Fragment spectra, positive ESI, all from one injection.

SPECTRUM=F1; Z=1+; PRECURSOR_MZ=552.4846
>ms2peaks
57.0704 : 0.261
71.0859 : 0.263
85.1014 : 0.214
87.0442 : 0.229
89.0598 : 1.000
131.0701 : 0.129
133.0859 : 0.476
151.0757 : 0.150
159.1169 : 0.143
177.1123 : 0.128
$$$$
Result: Likely formula C30H62O7 ([M+NH4]+, ion C30H66NO7+). Elutes at 6.3 min.
Ranked candidates for C30H62O7 [M+NH4]+: CCCCCCCCCCCCCCCCCCOCCOCCOCCOCCOCCOCCO: 38%; none of these: 62%

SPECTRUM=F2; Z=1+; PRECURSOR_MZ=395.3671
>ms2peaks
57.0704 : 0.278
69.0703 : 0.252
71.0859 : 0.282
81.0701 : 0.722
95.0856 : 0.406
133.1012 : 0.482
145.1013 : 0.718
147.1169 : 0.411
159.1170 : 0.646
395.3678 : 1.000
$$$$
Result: Likely formula C29H50O2 ([M+H-2H2O]+, ion C29H47+). Likely class: Steroids and steroid derivatives. Elutes at 6.3 min.

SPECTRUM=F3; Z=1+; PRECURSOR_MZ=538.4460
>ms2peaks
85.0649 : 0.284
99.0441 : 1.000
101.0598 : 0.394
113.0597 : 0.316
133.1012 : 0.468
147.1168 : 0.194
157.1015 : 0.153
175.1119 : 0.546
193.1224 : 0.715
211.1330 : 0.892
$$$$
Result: Peaks explained: 211.1330 C12H19O3+, 193.1224 C12H17O2+, 99.0441 C5H7O2+. Ion formula probably C32H60NO5+. Elutes at 6.3 min.

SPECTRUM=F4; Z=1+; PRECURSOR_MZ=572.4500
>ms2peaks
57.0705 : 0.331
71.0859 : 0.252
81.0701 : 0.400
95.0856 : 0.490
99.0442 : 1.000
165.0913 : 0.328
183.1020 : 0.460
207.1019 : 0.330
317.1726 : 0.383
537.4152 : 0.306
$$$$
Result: Neutral losses: H2O + NH3 to 537.4152. Main product ions: 183.1020 C10H15O3+, 99.0442 C5H7O2+, 95.0856 C7H11+. Ion formula probably C32H62NO7+. Elutes at 6.3 min.

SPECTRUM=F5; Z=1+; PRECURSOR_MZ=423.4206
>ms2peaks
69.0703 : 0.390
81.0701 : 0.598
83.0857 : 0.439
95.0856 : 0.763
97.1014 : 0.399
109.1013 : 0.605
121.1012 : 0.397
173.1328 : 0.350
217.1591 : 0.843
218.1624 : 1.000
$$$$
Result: Likely formula C28H54O2 ([M+H]+, ion C28H55O2+). Elutes at 6.3 min.

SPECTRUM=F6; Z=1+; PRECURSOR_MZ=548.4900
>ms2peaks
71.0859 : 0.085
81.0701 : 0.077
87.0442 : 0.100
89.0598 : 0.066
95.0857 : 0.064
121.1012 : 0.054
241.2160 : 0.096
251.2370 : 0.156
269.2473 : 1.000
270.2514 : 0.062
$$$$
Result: Small ions: 95.0857 C7H11+, 89.0598 C4H9O2+, 87.0442 C4H7O2+, 81.0701 C6H9+, 71.0859 C5H11+. Tentative formulas, best first: C31H66NO6+ 0.31. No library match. Elutes at 6.3 min.

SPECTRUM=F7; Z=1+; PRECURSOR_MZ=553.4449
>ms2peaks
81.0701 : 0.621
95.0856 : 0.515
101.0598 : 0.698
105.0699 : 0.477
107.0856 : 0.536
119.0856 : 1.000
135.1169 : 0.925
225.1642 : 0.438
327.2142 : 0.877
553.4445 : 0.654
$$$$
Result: Ion formula probably C33H61O6+. This ion alone may not settle the call. Elutes at 6.3 min.

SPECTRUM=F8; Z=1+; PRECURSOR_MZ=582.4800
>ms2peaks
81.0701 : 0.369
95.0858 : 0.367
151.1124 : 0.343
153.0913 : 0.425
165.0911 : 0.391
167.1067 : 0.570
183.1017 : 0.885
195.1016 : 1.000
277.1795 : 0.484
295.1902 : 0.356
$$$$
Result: Small ions: 151.1124 C10H15O+, 95.0858 C7H11+, 81.0701 C6H9+. Formula: undetermined. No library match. Elutes at 6.3 min.

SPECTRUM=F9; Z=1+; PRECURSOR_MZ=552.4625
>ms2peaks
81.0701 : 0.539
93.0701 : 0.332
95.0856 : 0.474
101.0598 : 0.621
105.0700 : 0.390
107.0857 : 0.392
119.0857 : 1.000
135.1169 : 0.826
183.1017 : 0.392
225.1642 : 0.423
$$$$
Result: Tentative formulas, best first: C33H62NO5+ 0.88. If C33H62NO5+: peaks explained: 119.0857 C9H11+, 101.0598 C5H9O2+. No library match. Elutes at 6.3 min.

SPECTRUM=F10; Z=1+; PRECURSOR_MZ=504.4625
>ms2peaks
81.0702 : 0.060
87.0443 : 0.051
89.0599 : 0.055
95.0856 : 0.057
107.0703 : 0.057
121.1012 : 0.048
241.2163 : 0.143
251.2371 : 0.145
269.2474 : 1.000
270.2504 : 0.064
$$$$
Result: Small ions: 107.0703 C4H11O3+, 95.0856 C7H11+, 89.0599 C4H9O2+, 87.0443 C4H7O2+, 81.0702 C6H9+. Tentative formulas, best first: C29H62NO5+ 0.73. Top candidate: [M+NH4]+ of C29H58O5. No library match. Elutes at 6.3 min.

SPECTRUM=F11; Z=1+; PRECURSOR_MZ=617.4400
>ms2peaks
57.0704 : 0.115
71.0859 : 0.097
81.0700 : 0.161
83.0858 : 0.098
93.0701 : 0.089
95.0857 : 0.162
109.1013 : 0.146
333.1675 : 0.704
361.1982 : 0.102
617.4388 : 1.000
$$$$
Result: Likely formula C35H62O7 ([M+Na]+, ion C35H62NaO7+). A better scan would help confirm this. Elutes at 6.3 min.

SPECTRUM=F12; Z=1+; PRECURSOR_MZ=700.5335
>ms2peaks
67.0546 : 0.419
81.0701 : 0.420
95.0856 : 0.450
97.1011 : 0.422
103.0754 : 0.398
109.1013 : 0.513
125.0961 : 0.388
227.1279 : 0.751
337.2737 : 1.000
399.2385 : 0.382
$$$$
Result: Small ions: 109.1013 C8H13+, 97.1011 C7H13+, 95.0856 C7H11+, 81.0701 C6H9+, 67.0546 C5H7+. Tentative formulas, best first: C39H74NO9+ 0.47. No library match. Elutes at 6.3 min.

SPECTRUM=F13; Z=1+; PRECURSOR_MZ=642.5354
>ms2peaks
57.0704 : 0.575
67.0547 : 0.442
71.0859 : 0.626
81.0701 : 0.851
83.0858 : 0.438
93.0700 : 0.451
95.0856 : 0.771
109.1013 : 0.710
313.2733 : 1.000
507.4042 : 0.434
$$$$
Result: Assigned ions: 313.2733 C19H37O3+, 95.0856 C7H11+, 81.0701 C6H9+. Ion formula probably C37H72NO7+. Elutes at 6.3 min.

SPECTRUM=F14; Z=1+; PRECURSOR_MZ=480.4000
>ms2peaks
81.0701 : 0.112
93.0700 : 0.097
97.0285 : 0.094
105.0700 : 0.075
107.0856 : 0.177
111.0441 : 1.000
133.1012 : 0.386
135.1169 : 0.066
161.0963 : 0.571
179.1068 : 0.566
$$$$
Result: Small ions: 107.0856 C8H11+, 105.0700 C8H9+, 93.0700 C7H9+, 81.0701 C6H9+. Formula: undetermined. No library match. Elutes at 6.3 min.

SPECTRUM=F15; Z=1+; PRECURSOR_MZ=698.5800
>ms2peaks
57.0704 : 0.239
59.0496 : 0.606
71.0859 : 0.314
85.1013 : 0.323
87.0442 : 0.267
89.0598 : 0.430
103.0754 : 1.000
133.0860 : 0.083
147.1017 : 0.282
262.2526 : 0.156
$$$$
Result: Ion formula probably C37H80NO10+. Elutes at 6.4 min.
Ranked candidates for C37H76O10 [M+NH4]+: CCCCCCCCCCCCCCCCCCOCCOCCOCCOCCOCCOCCOCCOCCOCCOC: 38%; none of these: 62%

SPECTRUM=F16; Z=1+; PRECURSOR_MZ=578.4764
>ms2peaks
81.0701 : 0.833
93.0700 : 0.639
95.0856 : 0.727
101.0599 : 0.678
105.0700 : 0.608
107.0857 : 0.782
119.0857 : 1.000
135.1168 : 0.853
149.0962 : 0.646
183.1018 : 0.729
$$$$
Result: Ion formula probably C35H64NO5+. This ion alone may not settle the call. Elutes at 6.4 min.

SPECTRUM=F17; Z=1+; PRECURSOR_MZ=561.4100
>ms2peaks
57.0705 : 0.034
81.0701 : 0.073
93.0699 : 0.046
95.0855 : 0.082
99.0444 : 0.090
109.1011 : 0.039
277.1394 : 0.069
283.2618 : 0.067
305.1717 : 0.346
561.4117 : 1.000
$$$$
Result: Ion formula probably C32H58NaO6+. A better scan would help confirm this. Elutes at 6.4 min.

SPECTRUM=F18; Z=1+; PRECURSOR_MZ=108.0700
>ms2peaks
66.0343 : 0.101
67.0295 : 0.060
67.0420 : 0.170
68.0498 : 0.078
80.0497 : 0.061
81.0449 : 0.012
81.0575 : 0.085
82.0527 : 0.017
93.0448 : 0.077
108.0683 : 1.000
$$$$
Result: Small ions: 93.0448 C5H5N2+, 80.0497 C5H6N+, 68.0498 C4H6N+, 67.0295 C3H3N2+, 66.0343 C4H4N+. Formula: undetermined. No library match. Elutes at 6.4 min.

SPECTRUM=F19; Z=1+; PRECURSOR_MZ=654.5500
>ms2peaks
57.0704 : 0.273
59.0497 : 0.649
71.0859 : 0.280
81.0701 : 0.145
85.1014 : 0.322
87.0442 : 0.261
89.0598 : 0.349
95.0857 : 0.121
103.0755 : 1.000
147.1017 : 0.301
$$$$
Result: [M+NH4]+ of C35H72O9; a weak lead is CCCCCCCCCCCCCCCCCCOCCOCCOCCOCCOCCOCCOCCOCCOC or something close to it. Elutes at 6.4 min.
Ranked candidates for C35H72O9 [M+NH4]+: CCCCCCCCCCCCCCCCCCOCCOCCOCCOCCOCCOCCOCCOCCOC: 38%; none of these: 62%

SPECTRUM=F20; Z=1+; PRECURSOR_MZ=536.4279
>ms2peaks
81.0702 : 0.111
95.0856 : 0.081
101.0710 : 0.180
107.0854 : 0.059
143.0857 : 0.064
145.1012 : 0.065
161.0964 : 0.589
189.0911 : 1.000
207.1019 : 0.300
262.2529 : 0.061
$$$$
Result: Small ions: 145.1012 C11H13+, 143.0857 C11H11+, 101.0710 C4H9N2O+, 95.0856 C7H11+, 81.0702 C6H9+. Tentative formulas, best first: C32H58NO5+ 0.32. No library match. Elutes at 6.4 min.

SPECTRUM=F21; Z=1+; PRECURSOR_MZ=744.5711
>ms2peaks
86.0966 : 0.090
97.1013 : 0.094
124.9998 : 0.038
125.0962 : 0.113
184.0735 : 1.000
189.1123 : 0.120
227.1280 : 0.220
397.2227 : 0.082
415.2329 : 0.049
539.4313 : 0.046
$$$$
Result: Small ions: 97.1013 C7H13+, 86.0966 C5H12N+. Formula: undetermined. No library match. Elutes at 6.4 min.

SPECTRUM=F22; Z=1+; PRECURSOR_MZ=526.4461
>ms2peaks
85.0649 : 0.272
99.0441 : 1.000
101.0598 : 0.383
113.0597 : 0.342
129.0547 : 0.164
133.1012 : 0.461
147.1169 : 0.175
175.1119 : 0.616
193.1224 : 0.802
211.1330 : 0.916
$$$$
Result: Small ions: 147.1169 C11H15+. Tentative formulas, best first: C31H60NO5+ 0.85. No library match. Elutes at 6.4 min.

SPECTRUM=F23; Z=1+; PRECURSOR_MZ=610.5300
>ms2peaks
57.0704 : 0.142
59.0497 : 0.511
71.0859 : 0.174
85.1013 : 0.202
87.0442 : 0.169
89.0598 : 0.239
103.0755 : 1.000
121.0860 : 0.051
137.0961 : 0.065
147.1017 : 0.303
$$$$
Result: Small ions: 89.0598 C4H9O2+, 87.0442 C4H7O2+, 85.1013 C6H13+, 71.0859 C5H11+, 59.0497 C3H7O+. Commonly read as 89.0598 (polyethylene glycol unit), though other structures fit. Formula: undetermined. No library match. Elutes at 6.4 min.

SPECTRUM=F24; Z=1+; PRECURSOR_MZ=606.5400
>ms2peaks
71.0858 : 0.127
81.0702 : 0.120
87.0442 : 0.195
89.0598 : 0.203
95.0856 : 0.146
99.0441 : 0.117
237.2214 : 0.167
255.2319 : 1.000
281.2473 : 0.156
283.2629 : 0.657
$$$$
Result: Small ions: 95.0856 C7H11+, 89.0598 C4H9O2+, 87.0442 C4H7O2+, 81.0702 C6H9+, 71.0858 C5H11+. Commonly read as 89.0598 (polyethylene glycol unit), though other structures fit. Formula: undetermined. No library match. Elutes at 6.5 min.

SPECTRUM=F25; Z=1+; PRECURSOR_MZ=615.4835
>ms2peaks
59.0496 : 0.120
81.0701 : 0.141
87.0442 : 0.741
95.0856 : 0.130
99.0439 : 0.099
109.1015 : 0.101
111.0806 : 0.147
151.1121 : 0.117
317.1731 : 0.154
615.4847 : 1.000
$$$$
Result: Small ions: 151.1121 C10H15O+, 95.0856 C7H11+, 87.0442 C4H7O2+, 81.0701 C6H9+, 59.0496 C3H7O+. Tentative formulas, best first: C35H67O8+ 0.67. Top candidate: [M+H]+ of C35H66O8. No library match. Elutes at 6.5 min.

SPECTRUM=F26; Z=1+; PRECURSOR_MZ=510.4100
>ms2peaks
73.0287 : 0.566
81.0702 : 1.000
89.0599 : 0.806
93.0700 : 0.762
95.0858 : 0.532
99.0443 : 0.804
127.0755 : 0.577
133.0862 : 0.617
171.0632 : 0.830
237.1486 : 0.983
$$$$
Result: Small ions: 99.0443 C5H7O2+, 93.0700 C7H9+, 89.0599 C4H9O2+, 81.0702 C6H9+, 73.0287 C3H5O2+. Commonly read as 89.0599 (polyethylene glycol unit), though other structures fit. Formula: undetermined. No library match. Elutes at 6.5 min.

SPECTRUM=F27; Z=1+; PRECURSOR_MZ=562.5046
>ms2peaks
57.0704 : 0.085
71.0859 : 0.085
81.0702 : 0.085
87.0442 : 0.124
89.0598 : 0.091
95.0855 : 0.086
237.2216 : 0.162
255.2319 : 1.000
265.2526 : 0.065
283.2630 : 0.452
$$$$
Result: Ion formula probably C32H68NO6+. Elutes at 6.5 min.

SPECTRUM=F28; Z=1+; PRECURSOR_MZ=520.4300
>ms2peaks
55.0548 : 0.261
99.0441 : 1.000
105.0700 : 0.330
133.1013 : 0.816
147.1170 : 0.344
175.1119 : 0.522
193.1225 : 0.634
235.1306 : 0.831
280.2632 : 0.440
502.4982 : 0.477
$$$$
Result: Small ions: 147.1170 C11H15+, 105.0700 C8H9+, 55.0548 C4H7+. Formula: undetermined. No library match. Elutes at 6.5 min.

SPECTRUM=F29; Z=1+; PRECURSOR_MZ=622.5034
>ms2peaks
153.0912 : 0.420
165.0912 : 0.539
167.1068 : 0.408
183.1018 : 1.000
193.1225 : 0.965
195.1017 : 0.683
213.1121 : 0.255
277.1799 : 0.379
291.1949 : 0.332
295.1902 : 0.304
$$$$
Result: Ion formula probably C37H68NO6+. This ion alone may not settle the call. Elutes at 6.5 min.

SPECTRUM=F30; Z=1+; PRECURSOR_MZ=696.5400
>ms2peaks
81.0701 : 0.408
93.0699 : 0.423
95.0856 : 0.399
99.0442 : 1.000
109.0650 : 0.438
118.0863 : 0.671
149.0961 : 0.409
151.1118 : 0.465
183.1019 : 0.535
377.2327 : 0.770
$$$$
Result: Ion formula probably C40H74NO8+. A better scan would help confirm this. Elutes at 6.5 min.

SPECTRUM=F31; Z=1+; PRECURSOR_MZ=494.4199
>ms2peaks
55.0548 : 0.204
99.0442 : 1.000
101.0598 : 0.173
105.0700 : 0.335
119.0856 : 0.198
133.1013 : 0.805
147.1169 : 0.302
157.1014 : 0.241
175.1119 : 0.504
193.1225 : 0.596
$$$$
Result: Likely formula C30H52O4 ([M+NH4]+, ion C30H56NO4+). Elutes at 6.5 min.

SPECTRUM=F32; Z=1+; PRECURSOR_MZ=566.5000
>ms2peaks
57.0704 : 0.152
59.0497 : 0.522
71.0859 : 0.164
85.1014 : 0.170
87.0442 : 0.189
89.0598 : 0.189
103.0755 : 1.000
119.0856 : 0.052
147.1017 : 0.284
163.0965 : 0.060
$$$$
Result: Ion formula probably C31H68NO7+. Elutes at 6.5 min.
Ranked candidates for C31H64O7 [M+NH4]+: CCCCCCCCCCCCCCCCCCOCCOCCOCCOCCOCCOCCOC: 28%; none of these: 72%

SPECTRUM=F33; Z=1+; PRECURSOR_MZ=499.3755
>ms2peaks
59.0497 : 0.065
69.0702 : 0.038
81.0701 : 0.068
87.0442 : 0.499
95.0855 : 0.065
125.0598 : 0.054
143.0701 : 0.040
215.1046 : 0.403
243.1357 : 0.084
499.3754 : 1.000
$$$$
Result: Likely formula C30H52O4 ([M+Na]+, ion C30H52NaO4+). This ion alone may not settle the call. Elutes at 6.5 min.

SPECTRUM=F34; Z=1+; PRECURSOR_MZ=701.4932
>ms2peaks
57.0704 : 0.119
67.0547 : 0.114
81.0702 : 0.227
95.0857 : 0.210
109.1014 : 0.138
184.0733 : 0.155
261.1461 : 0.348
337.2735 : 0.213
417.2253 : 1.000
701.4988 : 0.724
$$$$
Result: Small ions: 109.1014 C8H13+, 95.0857 C7H11+, 81.0702 C6H9+, 67.0547 C5H7+, 57.0704 C4H9+. Formula: undetermined. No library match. Elutes at 6.5 min.

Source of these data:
Sample origin: Homo sapiens
Instrument: Q Exactive
Study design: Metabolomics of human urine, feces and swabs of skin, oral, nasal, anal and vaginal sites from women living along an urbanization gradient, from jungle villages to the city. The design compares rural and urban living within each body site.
Method: C18 positive ESI, Q Exactive
Extract: ethanol-water (9:1)
Clinical group: healthy
Material: vagina
Project: Amerindians UrbanizationGradient
Tags: feces, urine, skin, urban
